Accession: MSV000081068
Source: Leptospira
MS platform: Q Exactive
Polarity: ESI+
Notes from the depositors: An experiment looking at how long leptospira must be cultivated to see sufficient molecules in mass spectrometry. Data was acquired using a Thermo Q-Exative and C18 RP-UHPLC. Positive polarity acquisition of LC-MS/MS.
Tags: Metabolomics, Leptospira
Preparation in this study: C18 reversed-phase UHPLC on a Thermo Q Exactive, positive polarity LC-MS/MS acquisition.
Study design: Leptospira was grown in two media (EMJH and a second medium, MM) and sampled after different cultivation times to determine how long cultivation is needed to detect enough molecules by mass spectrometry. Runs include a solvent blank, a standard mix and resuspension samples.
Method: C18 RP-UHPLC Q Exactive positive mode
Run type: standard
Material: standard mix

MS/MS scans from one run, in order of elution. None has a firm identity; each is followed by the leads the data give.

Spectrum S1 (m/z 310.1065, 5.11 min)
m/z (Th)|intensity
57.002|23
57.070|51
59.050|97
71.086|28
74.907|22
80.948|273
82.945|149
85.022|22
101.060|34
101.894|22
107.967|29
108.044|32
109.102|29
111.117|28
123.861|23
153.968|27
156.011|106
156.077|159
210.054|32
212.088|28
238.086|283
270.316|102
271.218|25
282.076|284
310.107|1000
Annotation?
Losses from the precursor: C2H4 to 282.076. Fragments with one fitting formula: 111.117 C8H15+, 109.102 C8H13+, 71.086 C5H11+, 59.050 C3H7O+, 57.070 C4H9+.

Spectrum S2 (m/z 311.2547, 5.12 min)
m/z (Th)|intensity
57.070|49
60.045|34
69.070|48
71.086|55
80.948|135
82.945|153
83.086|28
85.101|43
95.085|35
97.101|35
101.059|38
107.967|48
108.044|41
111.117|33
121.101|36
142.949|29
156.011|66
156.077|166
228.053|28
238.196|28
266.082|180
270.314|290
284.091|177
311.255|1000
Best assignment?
Fragments with one fitting formula: 111.117 C8H15+, 97.101 C7H13+, 95.085 C7H11+, 85.101 C6H13+, 83.086 C6H11+, 71.086 C5H11+, 69.070 C5H9+, 60.045 C2H6NO+, 57.070 C4H9+.

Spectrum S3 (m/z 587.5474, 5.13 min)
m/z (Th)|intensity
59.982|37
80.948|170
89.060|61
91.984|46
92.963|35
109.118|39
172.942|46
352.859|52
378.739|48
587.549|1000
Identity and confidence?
Composition C36H72N2NaO2+; not identified further. Another ion of the same compound would help confirm this.

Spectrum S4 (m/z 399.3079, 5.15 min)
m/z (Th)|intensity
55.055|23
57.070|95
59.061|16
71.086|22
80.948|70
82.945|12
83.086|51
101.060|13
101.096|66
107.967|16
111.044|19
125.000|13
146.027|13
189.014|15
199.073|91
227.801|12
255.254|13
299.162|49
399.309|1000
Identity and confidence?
Composition C21H44NaO5+; not identified further. Another ion of the same compound would help confirm this.

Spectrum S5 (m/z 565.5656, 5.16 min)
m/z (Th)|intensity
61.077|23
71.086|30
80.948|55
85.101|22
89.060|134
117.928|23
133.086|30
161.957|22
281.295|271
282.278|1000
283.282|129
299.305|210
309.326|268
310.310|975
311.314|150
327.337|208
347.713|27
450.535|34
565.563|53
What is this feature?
Likely N-[2-(hexadecanoylamino)ethyl]octadecanamide, CCCCCCCCCCCCCCCCCC(=O)NCCNC(=O)CCCCCCCCCCCCCCC or a close isomer (C36H72N2O2, [M+H]+).
Peak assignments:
- m/z 281.295 C18H37N2+
- m/z 282.278 C18H36NO+
- m/z 299.305 C18H39N2O+
- m/z 309.326 C20H41N2+
- m/z 310.310 C20H40NO+
- m/z 327.337 C20H43N2O+
- m/z 565.563 C36H73N2O2+ (precursor)
Possible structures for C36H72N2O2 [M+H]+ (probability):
- N-[2-(hexadecanoylamino)ethyl]octadecanamide, CCCCCCCCCCCCCCCCCC(=O)NCCNC(=O)CCCCCCCCCCCCCCC, p=73%
- none of these, p=27%

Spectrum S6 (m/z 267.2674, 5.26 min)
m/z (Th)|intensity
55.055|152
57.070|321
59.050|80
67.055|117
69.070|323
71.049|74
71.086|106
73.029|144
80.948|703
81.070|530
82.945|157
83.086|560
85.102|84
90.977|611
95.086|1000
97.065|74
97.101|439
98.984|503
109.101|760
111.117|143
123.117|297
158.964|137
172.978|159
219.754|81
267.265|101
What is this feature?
Tentatively the lipid FOH 18:2 (C18H34O, [M+H]+).
Peak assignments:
- m/z 55.055 C4H7+
- m/z 57.070 C4H9+
- m/z 59.050 C3H7O+
- m/z 67.055 C5H7+
- m/z 69.070 C5H9+ (C13H26O lost)
- m/z 71.049 C4H7O+ (C14H28 lost)
- m/z 71.086 C5H11+ (C13H24O lost)
- m/z 81.070 C6H9+ (C12H26O lost)
- m/z 83.086 C6H11+ (C12H24O lost)
- m/z 85.102 C6H13+ (C12H22O lost)
- m/z 95.086 C7H11+ (C11H24O lost)
- m/z 97.065 C6H9O+ (C12H26 lost)
- m/z 97.101 C7H13+ (C11H22O lost)
- m/z 109.101 C8H13+ (C10H22O lost)
- m/z 111.117 C8H15+ (C10H20O lost)
- m/z 123.117 C9H15+ (C9H20O lost)

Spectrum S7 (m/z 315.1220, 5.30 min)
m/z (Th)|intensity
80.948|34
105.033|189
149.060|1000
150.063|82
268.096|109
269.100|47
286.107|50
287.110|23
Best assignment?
Likely Diethylene glycol dibenzoate, O=C(OCCOCCOC(=O)c1ccccc1)c1ccccc1 or a close isomer (C18H18O5, [M+H]+).
Peak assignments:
- m/z 105.033 C7H5O+
- m/z 149.060 C9H9O2+ (C9H10O3 lost)
Possible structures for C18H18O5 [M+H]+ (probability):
- Diethylene glycol dibenzoate, O=C(OCCOCCOC(=O)c1ccccc1)c1ccccc1, p=42%
- none of these, p=58%

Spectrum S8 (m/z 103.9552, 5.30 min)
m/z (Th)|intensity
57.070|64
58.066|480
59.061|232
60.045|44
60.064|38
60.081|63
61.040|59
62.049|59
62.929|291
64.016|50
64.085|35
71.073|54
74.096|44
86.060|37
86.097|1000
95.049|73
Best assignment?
Not annotated.

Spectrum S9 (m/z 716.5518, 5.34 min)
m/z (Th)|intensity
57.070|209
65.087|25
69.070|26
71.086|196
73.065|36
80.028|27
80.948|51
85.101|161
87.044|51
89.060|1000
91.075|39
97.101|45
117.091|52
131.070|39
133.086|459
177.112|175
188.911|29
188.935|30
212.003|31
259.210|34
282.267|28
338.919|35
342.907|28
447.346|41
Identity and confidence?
[M+NH4]+ of C36H74O12; a weak lead is CCCCCCCCCCCCCCOCCOCCOCCOCCOCCOCCOCCOCCOCCOCCOCCO or something close to it. Likely class: Organooxygen compounds.
Peak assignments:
- m/z 57.070 C4H9+
- m/z 71.086 C5H11+
- m/z 85.101 C6H13+
- m/z 87.044 C4H7O2+
- m/z 89.060 C4H9O2+
- m/z 97.101 C7H13+
- m/z 117.091 C6H13O2+
- m/z 133.086 C6H13O3+
- m/z 177.112 C8H17O4+
Possible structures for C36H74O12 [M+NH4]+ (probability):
- CCCCCCCCCCCCCCOCCOCCOCCOCCOCCOCCOCCOCCOCCOCCOCCO, p=56%
- none of these, p=44%

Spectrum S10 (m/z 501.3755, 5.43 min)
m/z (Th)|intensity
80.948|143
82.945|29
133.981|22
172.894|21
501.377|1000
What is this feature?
Composition C26H54NaO7+; not identified further. Another ion of the same compound would help confirm this.

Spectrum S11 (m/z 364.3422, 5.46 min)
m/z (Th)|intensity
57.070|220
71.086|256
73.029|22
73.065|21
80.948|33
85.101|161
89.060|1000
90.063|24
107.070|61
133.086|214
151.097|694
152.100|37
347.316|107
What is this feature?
[M+NH4]+ of C20H42O4; a weak lead is 2-[2-(2-tetradecoxyethoxy)ethoxy]ethanol, CCCCCCCCCCCCCCOCCOCCOCCO or something close to it. Likely class: Organooxygen compounds.
Peak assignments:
- m/z 57.070 C4H9+
- m/z 71.086 C5H11+
- m/z 85.101 C6H13+
- m/z 107.070 C4H11O3+
- m/z 151.097 C6H15O4+
- m/z 347.316 C20H43O4+ (NH3 lost)
Possible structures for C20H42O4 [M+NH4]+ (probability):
- 2-[2-(2-tetradecoxyethoxy)ethoxy]ethanol, CCCCCCCCCCCCCCOCCOCCOCCO, p=59%
- none of these, p=41%

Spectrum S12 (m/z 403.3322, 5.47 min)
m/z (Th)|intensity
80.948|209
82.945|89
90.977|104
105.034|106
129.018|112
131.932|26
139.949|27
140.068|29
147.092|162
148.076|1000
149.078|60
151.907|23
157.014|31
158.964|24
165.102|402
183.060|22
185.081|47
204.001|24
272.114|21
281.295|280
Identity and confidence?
Fragments with one fitting formula: 147.092 C9H11N2+. Candidate ion formulas, none certain: C25H43N2O2+ (score 0.37, explains 47%).

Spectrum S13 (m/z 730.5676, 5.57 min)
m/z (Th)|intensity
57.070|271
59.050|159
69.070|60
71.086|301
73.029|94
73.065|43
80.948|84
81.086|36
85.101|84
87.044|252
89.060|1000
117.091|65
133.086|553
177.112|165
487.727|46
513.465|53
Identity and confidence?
Best ion formula, uncertain: C37H80NO12+.
Peak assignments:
- m/z 57.070 C4H9+
- m/z 59.050 C3H7O+
- m/z 69.070 C5H9+
- m/z 71.086 C5H11+
- m/z 73.029 C3H5O2+
- m/z 73.065 C4H9O+
- m/z 85.101 C6H13+
- m/z 87.044 C4H7O2+
- m/z 89.060 C4H9O2+
- m/z 117.091 C6H13O2+
- m/z 133.086 C6H13O3+
- m/z 177.112 C8H17O4+
Possible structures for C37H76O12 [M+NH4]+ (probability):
- CCCCCCCCCCCCCCCOCCOCCOCCOCCOCCOCCOCCOCCOCCOCCOCCO, p=50%
- none of these, p=50%

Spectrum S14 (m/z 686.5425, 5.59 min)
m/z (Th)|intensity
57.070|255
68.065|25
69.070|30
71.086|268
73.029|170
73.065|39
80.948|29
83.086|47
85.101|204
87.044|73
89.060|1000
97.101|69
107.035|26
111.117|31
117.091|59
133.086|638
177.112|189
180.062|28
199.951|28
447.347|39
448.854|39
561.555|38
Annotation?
[M+NH4]+ of C35H72O11; a weak lead is CCCCCCCCCCCCCCCOCCOCCOCCOCCOCCOCCOCCOCCOCCOCCO or something close to it.
Peak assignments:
- m/z 57.070 C4H9+
- m/z 71.086 C5H11+
- m/z 73.029 C3H5O2+
- m/z 83.086 C6H11+
- m/z 85.101 C6H13+
- m/z 87.044 C4H7O2+
- m/z 89.060 C4H9O2+
- m/z 97.101 C7H13+
- m/z 117.091 C6H13O2+
- m/z 133.086 C6H13O3+
- m/z 177.112 C8H17O4+
Possible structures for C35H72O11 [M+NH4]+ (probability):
- CCCCCCCCCCCCCCCOCCOCCOCCOCCOCCOCCOCCOCCOCCOCCO, p=40%
- none of these, p=60%

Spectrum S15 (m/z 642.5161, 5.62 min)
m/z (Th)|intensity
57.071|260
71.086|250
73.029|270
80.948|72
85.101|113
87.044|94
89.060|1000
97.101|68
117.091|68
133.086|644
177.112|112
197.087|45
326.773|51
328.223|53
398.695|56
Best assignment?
[M+NH4]+ of C33H68O10; a weak lead is CCCCCCCCCCCCCCCOCCOCCOCCOCCOCCOCCOCCOCCOCCO or something close to it. Likely class: Organooxygen compounds.
Peak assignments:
- m/z 57.071 C4H9+
- m/z 71.086 C5H11+
- m/z 73.029 C3H5O2+
- m/z 85.101 C6H13+
- m/z 87.044 C4H7O2+
- m/z 89.060 C4H9O2+
- m/z 97.101 C7H13+
- m/z 117.091 C6H13O2+
- m/z 133.086 C6H13O3+
- m/z 177.112 C8H17O4+
Possible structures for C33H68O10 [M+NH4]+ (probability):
- CCCCCCCCCCCCCCCOCCOCCOCCOCCOCCOCCOCCOCCOCCO, p=57%
- none of these, p=43%

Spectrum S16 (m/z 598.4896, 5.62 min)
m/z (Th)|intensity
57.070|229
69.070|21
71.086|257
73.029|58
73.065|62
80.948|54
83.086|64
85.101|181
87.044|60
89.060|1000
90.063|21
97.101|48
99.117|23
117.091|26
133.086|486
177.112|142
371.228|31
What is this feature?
[M+NH4]+ of C31H64O9; a weak lead is CCCCCCCCCCCCCCCOCCOCCOCCOCCOCCOCCOCCOCCO or something close to it.
Peak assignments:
- m/z 57.070 C4H9+
- m/z 71.086 C5H11+
- m/z 73.029 C3H5O2+
- m/z 73.065 C4H9O+
- m/z 83.086 C6H11+
- m/z 85.101 C6H13+
- m/z 87.044 C4H7O2+
- m/z 97.101 C7H13+
Possible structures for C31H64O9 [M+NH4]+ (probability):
- CCCCCCCCCCCCCCCOCCOCCOCCOCCOCCOCCOCCOCCO, p=65%
- none of these, p=35%
